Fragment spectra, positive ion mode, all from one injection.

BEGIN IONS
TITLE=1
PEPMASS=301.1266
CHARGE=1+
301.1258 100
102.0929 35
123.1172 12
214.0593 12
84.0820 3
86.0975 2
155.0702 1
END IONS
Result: Tentative composition C13H18N4NaO3+. This ion alone may not settle the call. RT 56 s.

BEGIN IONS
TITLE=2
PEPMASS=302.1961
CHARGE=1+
102.0918 100 C5H12NO+
302.1959 62 precursor
123.1171 29 C9H15+
81.0705 6 C6H9+
103.0950 6
84.0813 5 C5H10N+
END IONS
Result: Tentatively CC1(C)CC(OC(=O)CCC(=O)O)CC(C)(C)N1CCO (C15H27NO5, [M+H]+). RT 50 s.
Ranked candidates for C15H27NO5 [M+H]+: CC1(C)CC(OC(=O)CCC(=O)O)CC(C)(C)N1CCO, p=0.66; CC1(C)CC(O)CC(C)(C)N1CCOC(=O)CCC(=O)O, p=0.05; CCON1C(C)(C)CC(OC(=O)CCC(=O)O)CC1(C)C, p=0.04; CC(O)N1C(C)(C)CC(OC(=O)CCC(=O)O)CC1(C)C, p=0.03; something else, p=0.22

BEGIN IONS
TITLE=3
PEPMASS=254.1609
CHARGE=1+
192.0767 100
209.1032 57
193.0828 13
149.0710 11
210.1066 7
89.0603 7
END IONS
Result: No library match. Formula: undetermined. Mass differences fit C2H7N to 209.1032. Small ions: 89.0603 C4H9O2+. RT 50 s.

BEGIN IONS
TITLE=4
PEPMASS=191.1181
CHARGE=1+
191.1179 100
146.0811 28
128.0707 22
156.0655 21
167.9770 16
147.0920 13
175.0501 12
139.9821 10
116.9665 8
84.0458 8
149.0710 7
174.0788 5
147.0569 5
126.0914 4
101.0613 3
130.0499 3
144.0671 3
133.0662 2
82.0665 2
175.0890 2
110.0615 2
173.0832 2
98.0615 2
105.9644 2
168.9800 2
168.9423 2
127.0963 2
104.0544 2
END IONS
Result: Tentative composition C11H15N2O+. RT 57 s.

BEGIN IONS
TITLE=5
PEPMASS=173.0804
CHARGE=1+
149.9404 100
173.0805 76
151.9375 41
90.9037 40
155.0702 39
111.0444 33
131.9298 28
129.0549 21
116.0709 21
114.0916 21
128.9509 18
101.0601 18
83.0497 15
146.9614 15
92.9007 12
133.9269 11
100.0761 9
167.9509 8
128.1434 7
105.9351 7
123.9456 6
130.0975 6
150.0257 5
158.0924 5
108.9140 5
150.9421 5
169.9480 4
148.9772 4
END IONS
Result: Ion formula C8H13O4+; adduct and structure open. May be an in-source fragment. Much of the strong signal is not assigned to this ion. RT 50 s.

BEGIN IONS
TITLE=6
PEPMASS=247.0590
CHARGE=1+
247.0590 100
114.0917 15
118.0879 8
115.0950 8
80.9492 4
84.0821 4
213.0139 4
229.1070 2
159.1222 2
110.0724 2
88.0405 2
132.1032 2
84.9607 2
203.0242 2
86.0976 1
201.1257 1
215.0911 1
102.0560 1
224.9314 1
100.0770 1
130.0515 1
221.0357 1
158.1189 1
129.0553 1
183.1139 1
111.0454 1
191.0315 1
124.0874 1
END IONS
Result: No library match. Formula: undetermined. Small ions: 129.0553 C6H9O3+, 102.0560 C4H8NO2+, 88.0405 C3H6NO2+. RT 53 s.

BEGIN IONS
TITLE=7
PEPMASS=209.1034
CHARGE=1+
192.0766 100 C9H10N3O2+
205.0556 29
149.0709 29 C8H9N2O+
187.0480 17
175.0502 11
203.9382 11
193.0824 11
193.0998 8
128.1072 8
161.0663 6
89.0602 6
103.0758 6 C5H11O2+
175.0891 5
191.0839 4
END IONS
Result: Tentative composition C9H13N4O2+. This scan alone may not settle the call. RT 56 s.
Ranked candidates for C9H12N4O2 [M+H]+: [3-(carbamoylamino)-4-methylphenyl]urea, Cc1ccc(NC(N)=O)cc1NC(N)=O, p=0.33; something else, p=0.67

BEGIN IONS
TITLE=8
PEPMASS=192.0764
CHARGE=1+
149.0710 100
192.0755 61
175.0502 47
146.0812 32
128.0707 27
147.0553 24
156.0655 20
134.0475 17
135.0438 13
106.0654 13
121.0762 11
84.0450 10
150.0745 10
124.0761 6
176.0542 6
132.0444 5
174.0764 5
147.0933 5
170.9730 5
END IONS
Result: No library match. Formula: undetermined. Mass differences fit NH3 to 175.0502, HNCO to 149.0710, CH3NO to 147.0553. Small ions: 121.0762 C7H9N2+, 106.0654 C7H8N+, 84.0450 C4H6NO+. RT 49 s.

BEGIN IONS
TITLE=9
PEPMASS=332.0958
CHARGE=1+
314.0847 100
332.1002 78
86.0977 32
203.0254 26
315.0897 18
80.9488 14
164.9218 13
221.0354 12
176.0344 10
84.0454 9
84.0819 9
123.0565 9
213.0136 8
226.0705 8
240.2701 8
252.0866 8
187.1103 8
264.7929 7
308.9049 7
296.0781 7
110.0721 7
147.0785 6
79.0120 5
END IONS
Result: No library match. Formula: undetermined. Small ions: 84.0819 C5H10N+, 84.0454 C4H6NO+. RT 50 s.

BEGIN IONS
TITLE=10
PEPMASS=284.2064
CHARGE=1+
239.1486 100 C10H23O6+
89.0602 68 C4H9O2+
133.0860 56
177.1140 11
110.0727 11
240.1562 10
152.0576 6
196.1120 5
151.0981 4
END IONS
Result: Tentatively 3,6,9,12,15-Pentaoxaheptadecan-1-ol, CCOCCOCCOCCOCCOCCO (C12H26O6, [M+NH4]+). Likely class: Organooxygen compounds. RT 54 s.
Ranked candidates for C12H26O6 [M+NH4]+: 3,6,9,12,15-Pentaoxaheptadecan-1-ol, CCOCCOCCOCCOCCOCCO, p=0.53; something else, p=0.47

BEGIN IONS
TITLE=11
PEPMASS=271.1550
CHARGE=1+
123.0918 100 C7H11N2+
227.1752 29
124.0954 9
149.0729 7
213.0108 5
106.0656 4 C7H8N+
108.0698 4
END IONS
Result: Tentative composition C15H19N4O+. This scan alone may not settle the call. RT 51 s.
Ranked candidates for C15H18N4O [M+H]+: 1,3-bis(5-amino-2-methylphenyl)urea, Cc1ccc(N)cc1NC(=O)Nc1cc(N)ccc1C, p=0.23; 1,3-bis(3-amino-4-methylphenyl)urea, Cc1ccc(NC(=O)Nc2ccc(C)c(N)c2)cc1N, p=0.06; something else, p=0.71

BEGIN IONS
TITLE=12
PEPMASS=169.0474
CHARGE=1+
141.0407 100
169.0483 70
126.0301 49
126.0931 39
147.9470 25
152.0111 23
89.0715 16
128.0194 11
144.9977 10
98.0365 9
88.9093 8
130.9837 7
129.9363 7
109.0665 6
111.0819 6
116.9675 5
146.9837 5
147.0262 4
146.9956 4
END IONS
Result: Tentative composition C6H10NaO4+. This scan alone may not settle the call. RT 51 s.

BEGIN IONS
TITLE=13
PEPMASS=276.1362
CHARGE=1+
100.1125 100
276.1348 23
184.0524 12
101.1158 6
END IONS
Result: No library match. Formula candidates: C12H23NO4P+ (score 0.34, explains 64%). Small ions: 100.1125 C6H14N+. RT 54 s.

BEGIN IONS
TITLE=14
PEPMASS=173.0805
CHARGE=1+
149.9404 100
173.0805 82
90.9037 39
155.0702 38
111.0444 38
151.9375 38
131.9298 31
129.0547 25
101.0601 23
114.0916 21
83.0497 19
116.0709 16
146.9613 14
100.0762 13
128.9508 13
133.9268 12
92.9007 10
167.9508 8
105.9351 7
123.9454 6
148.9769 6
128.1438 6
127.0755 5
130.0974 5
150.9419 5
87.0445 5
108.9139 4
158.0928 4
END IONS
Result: Ion formula C8H13O4+; adduct and structure open. May be an in-source fragment. Much of the strong signal is not assigned to this ion. RT 56 s.

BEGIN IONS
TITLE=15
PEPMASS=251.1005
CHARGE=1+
251.1010 100 precursor
166.0861 51 C9H12NO2+
192.0767 50
120.0811 42 C8H10N+
235.0826 27 C10H14NNaO4+•
175.0505 26
193.0618 20
103.0770 19
207.1167 16
152.0340 15 C7H6NO3+
87.0455 15
84.9612 14
89.0612 14
103.0408 14
104.1086 13
110.0729 13
149.0725 12
148.1144 12
80.9492 7
209.1061 6
133.0876 5
147.0565 5 C8H7N2O+
82.9462 4
225.0068 4
210.0639 4
121.0775 4
136.0632 4
213.0131 4
END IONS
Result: Tentatively Pyroglutamylvaline, CC(C)C(NC(=O)C1CCC(=O)N1)C(=O)O or a related isomer (C10H16N2O4, [M+Na]+). This ion alone may not settle the call. RT 52 s.

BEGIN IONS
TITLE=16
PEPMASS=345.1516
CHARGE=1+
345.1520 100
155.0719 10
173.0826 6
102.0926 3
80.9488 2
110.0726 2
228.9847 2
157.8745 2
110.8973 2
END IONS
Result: Tentative composition C14H26NaO8+. This ion alone may not settle the call. RT 54 s.

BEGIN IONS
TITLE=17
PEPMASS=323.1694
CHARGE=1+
217.1069 100 C10H17O5+
173.0808 55
155.0702 41
111.0444 27 C6H7O2+
88.0762 25
116.0708 19
279.1452 16 C12H23O7+
277.0958 14
218.1103 11
80.9491 9
129.0562 9
192.0793 9
199.0997 8
156.0759 7
174.0864 6
261.1368 6
89.0610 6
231.0892 6
END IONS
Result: Tentative composition C14H27O8+. RT 49 s.

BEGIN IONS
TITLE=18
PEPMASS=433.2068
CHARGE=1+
155.0702 100
433.2066 34 precursor
173.0808 22
217.1069 16 C10H17O5+
111.0443 15 C6H7O2+
156.0736 10
389.1802 9 C18H29O9+
83.0497 7 C5H7O+
127.0755 6 C7H11O2+
129.0547 5 C6H9O3+
END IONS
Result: Tentatively 1,4,7,14,17,20-hexaoxacyclohexacosane-8,13,21,26-tetrone, O=C1CCCCC(=O)OCCOCCOC(=O)CCCCC(=O)OCCOCCO1 (C20H32O10, [M+H]+). RT 52 s.
Ranked candidates for C20H32O10 [M+H]+: 1,4,7,14,17,20-hexaoxacyclohexacosane-8,13,21,26-tetrone, O=C1CCCCC(=O)OCCOCCOC(=O)CCCCC(=O)OCCOCCO1, p=0.67; something else, p=0.33

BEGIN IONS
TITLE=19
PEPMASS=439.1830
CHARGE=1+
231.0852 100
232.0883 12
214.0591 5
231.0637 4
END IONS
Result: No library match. Formula candidates: C19H27N4O8+ (score 0.09, explains 87%). RT 48 s.

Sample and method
Sample origin: Homo sapiens
Mass spectrometer: Q Exactive
Preparation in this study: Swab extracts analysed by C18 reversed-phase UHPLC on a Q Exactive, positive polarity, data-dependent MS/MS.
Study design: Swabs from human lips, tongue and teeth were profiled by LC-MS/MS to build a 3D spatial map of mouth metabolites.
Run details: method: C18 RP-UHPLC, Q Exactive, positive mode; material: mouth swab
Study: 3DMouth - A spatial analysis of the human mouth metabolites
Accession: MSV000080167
